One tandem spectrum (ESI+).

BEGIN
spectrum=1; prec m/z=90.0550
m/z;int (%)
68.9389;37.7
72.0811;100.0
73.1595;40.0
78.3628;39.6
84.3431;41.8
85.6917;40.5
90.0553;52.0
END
Ion formula C3H8NO2+; adduct and structure open. This scan alone may not settle the call. Much of the strong signal is not assigned to this ion. Retention time: 493 s. Energy setting: 57.

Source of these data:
Species named by the depositors: Eggerthella lenta
MS platform: Thermo Q Exactive HF hybrid Orbitrap
This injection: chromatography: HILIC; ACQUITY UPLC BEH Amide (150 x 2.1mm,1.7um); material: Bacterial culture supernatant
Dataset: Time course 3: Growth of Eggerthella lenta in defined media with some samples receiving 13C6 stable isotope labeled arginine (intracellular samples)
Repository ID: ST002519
